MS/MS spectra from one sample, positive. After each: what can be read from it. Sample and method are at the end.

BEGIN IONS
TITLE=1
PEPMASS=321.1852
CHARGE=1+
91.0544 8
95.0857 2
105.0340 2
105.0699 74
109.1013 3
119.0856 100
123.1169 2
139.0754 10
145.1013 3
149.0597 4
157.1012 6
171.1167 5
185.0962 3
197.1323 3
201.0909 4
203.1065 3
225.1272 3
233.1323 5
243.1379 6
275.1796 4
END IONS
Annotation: Fragments: 243.1379 C16H19O2+, 157.1012 C12H13+, 139.0754 C8H11O2+, 119.0856 C9H11+, 105.0699 C8H9+, 91.0544 C7H7+. Likely formula C22H24O2 ([M+H]+, ion C22H25O2+). RT = 853 s

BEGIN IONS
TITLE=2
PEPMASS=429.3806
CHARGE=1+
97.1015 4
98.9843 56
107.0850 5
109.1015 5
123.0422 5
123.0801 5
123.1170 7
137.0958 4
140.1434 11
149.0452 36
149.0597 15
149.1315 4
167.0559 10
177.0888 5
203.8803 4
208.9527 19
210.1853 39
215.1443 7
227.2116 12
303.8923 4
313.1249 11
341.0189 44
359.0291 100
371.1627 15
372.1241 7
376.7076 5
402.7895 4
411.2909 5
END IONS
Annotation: Likely siloxane background ion. RT = 859 s

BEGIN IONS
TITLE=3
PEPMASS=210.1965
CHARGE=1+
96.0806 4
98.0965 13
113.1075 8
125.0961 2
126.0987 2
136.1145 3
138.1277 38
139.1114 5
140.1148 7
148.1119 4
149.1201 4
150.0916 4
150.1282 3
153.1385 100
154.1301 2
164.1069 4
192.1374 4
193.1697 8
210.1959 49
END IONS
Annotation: Assigned ions: 193.1697 C12H21N2+, 153.1385 C9H17N2+, 138.1277 C9H16N+, 113.1075 C6H13N2+, 98.0965 C6H12N+. Likely formula C12H23N3 ([M+H]+, ion C12H24N3+). RT = 863 s

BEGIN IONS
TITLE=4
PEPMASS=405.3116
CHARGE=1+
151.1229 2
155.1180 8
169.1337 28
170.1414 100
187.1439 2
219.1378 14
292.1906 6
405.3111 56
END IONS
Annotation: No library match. Ranked ion formulas (unconfirmed): C24H41N2O3+ (score 0.67, explains 100%). Top candidate: [M+H]+ of C24H40N2O3. RT = 839 s

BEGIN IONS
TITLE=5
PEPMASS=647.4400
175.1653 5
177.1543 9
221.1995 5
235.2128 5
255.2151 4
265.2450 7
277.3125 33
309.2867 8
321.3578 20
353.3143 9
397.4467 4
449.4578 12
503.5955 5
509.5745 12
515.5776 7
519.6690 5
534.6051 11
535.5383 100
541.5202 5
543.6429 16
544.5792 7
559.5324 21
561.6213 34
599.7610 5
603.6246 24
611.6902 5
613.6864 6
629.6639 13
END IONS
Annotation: Ion formula C34H63O11+; adduct and structure open. This scan alone may not settle the call. Much of the strong signal is not assigned to this ion. RT = 846 s

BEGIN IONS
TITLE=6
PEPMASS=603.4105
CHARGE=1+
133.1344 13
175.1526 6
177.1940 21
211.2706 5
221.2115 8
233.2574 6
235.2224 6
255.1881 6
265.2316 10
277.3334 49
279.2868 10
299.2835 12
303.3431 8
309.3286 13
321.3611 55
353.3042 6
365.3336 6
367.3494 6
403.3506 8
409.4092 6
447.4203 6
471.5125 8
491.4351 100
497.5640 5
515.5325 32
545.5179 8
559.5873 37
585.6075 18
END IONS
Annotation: Tentative composition C32H59O10+. This scan alone may not settle the call. Much of the strong signal is not assigned to this ion. RT = 849 s

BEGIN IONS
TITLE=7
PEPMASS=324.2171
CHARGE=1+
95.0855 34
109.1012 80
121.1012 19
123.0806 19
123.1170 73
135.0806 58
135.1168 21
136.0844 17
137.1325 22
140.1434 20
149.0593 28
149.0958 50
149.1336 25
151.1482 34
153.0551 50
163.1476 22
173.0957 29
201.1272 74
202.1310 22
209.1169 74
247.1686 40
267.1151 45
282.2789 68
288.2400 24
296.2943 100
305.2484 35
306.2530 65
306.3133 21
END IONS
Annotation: Ion formula C18H30NO4+; adduct and structure open. This scan alone may not settle the call. RT = 855 s

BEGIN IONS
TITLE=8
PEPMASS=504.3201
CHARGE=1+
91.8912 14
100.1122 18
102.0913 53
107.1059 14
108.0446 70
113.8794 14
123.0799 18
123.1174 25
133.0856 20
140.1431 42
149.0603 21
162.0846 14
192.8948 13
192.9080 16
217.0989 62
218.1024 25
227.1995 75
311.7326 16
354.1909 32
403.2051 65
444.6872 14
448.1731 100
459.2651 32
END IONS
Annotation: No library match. Formula: undetermined. Precursor loses C2H7N to 459.2651. Low-mass fragments fit 140.1431 C9H18N+, 123.1174 C9H15+, 100.1122 C6H14N+. RT = 831 s

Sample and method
Organism or sample type: Homo sapiens
Acquired on: LTQ Orbitrap Velos
Preparation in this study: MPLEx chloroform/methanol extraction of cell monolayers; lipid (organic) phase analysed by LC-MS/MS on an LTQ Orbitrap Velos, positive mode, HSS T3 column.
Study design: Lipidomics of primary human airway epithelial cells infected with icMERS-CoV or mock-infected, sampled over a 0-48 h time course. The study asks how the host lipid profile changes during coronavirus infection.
Material: primary human airway epithelial cells
Treatment: icMERS-CoV infection
Method: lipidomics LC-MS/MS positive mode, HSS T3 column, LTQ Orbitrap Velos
Time: 12 h
Title: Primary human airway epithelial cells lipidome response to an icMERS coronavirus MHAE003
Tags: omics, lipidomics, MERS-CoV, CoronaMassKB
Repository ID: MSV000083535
